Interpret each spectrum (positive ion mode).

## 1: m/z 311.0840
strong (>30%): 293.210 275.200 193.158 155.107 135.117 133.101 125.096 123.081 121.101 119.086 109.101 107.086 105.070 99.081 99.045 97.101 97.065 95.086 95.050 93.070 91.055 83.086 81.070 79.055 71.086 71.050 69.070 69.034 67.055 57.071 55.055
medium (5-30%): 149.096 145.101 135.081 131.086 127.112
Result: Small ions: 145.101 C11H13+, 131.086 C10H11+, 119.086 C9H11+, 109.101 C8H13+, 107.086 C8H11+, 105.070 C8H9+, 99.045 C5H7O2+, 97.101 C7H13+, 95.086 C7H11+, 93.070 C7H9+, 91.055 C7H7+, 83.086 C6H11+, 81.070 C6H9+, 79.055 C6H7+, 71.086 C5H11+, 71.050 C4H7O+, 69.070 C5H9+, 69.034 C4H5O+, 67.055 C5H7+, 57.071 C4H9+, 55.055 C4H7+. Possible markers: 91.055 (benzyl or tropylium). Ranked ion formulas (unconfirmed): C18H16O3P+ 0.40; C19H16ClO2+ 0.36. It comes off at 6.9 min.

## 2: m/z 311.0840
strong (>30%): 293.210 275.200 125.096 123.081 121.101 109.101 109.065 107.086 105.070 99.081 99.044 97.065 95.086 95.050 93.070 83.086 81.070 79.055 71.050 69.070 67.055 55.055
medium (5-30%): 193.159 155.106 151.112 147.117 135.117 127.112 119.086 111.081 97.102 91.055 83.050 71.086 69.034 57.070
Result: Small ions: 119.086 C9H11+, 109.101 C8H13+, 107.086 C8H11+, 105.070 C8H9+, 97.102 C7H13+, 95.086 C7H11+, 93.070 C7H9+, 91.055 C7H7+, 83.086 C6H11+, 81.070 C6H9+, 79.055 C6H7+, 71.086 C5H11+, 71.050 C4H7O+, 69.070 C5H9+, 69.034 C4H5O+, 67.055 C5H7+, 57.070 C4H9+, 55.055 C4H7+. Possible markers: 91.055 (benzyl or tropylium). Ranked ion formulas (unconfirmed): C18H16O3P+ 0.36; C19H16ClO2+ 0.35. It comes off at 6.8 min.

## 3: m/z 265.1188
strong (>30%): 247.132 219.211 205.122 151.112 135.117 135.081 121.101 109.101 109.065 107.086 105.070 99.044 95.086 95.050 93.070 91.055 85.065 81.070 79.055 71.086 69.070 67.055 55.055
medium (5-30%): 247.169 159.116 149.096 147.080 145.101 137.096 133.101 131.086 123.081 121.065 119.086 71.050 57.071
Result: The ion is C13H17N2O4+. This scan alone may not settle the call. Confidence 0.93. It comes off at 6.8 min.
Peaks: 55.055 C4H7+ | 57.071 C4H9+ | 67.055 C5H7+ loss of C8H10N2O4 | 69.070 C5H9+ loss of C8H8N2O4 | 71.050 C4H7O+ loss of C9H10N2O3 | 71.086 C5H11+ loss of C8H6N2O4 | 79.055 C6H7+ loss of C7H10N2O4 | 81.070 C6H9+ loss of C7H8N2O4 | 85.065 C5H9O+ loss of C8H8N2O3 | 91.055 C7H7+ loss of C6H10N2O4 | 93.070 C7H9+ loss of C6H8N2O4 | 95.050 C6H7O+ loss of C7H10N2O3 | 95.086 C7H11+ loss of C6H6N2O4 | 99.044 C5H7O2+ loss of C8H10N2O2 | 105.070 C8H9+ loss of C5H8N2O4 | 107.086 C8H11+ loss of C5H6N2O4 | 109.065 C7H9O+ loss of C6H8N2O3 | 109.101 C8H13+ loss of C5H4N2O4 | 119.086 C9H11+ loss of C4H6N2O4 | 121.065 C8H9O+ loss of C5H8N2O3 | 121.101 C9H13+ loss of C4H4N2O4 | 123.081 C8H11O+ loss of C5H6N2O3 | 131.086 C10H11+ loss of C3H6N2O4 | 133.101 C10H13+ loss of C3H4N2O4 | 135.081 C9H11O+ loss of C4H6N2O3 | 135.117 C10H15+ loss of C3H2N2O4 | 137.096 C9H13O+ loss of C4H4N2O3 | 145.101 C11H13+ loss of C2H4N2O4 | 147.080 C10H11O+ loss of C3H6N2O3 | 149.096 C10H13O+ loss of C3H4N2O3 | 151.112 C10H15O+ loss of C3H2N2O3 | 159.116 C12H15+ loss of CH2N2O4

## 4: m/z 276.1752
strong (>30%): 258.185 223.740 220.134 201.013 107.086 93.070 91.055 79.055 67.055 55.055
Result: Tentative composition C20H22N+. Confidence 0.87. It comes off at 6.8 min.
Peaks: 55.055 C4H7+ | 67.055 C5H7+ | 79.055 C6H7+ loss of C14H15N | 91.055 C7H7+ loss of C13H15N | 93.070 C7H9+ loss of C13H13N | 107.086 C8H11+ loss of C12H11N

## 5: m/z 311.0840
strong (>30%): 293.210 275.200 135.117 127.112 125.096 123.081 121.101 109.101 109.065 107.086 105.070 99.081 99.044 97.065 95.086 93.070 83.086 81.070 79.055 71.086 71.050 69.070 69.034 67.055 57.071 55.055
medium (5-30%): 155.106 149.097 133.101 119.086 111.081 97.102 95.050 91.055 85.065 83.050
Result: Small ions: 119.086 C9H11+, 109.101 C8H13+, 107.086 C8H11+, 105.070 C8H9+, 97.102 C7H13+, 95.086 C7H11+, 95.050 C6H7O+, 93.070 C7H9+, 91.055 C7H7+, 83.086 C6H11+, 81.070 C6H9+, 79.055 C6H7+, 71.086 C5H11+, 71.050 C4H7O+, 69.070 C5H9+, 69.034 C4H5O+, 67.055 C5H7+, 57.071 C4H9+, 55.055 C4H7+. Possible markers: 91.055 (benzyl or tropylium). Ranked ion formulas (unconfirmed): C18H16O3P+ 0.40; C19H16ClO2+ 0.36. It comes off at 6.8 min.

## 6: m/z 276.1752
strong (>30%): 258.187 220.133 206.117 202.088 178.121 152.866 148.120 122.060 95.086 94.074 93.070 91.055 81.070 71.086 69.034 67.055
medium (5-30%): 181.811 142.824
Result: Tentative composition C20H22N+. This scan alone may not settle the call. It comes off at 6.8 min.

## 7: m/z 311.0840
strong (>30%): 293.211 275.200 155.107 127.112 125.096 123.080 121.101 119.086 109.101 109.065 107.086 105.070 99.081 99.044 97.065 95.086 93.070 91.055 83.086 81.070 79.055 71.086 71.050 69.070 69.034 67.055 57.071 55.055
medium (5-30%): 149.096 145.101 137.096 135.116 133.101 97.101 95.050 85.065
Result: Small ions: 145.101 C11H13+, 119.086 C9H11+, 109.101 C8H13+, 107.086 C8H11+, 105.070 C8H9+, 97.101 C7H13+, 95.086 C7H11+, 95.050 C6H7O+, 93.070 C7H9+, 91.055 C7H7+, 83.086 C6H11+, 81.070 C6H9+, 79.055 C6H7+, 71.086 C5H11+, 69.070 C5H9+, 69.034 C4H5O+, 67.055 C5H7+, 57.071 C4H9+, 55.055 C4H7+. Possible markers: 91.055 (benzyl or tropylium). It comes off at 6.8 min.

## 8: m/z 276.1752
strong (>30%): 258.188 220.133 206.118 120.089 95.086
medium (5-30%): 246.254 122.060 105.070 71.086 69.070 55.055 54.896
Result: The ion is C20H22N+. This scan alone may not settle the call. It comes off at 6.9 min.

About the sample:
Source given for the study: chemicals
MS platform: Q Exactive Plus
Material: hydroxybupropion
Time: 20160 min
Dose: 0.001 uM
Setting: Metal surface
Data set: Swabbing Project Massive Documents data
Accession: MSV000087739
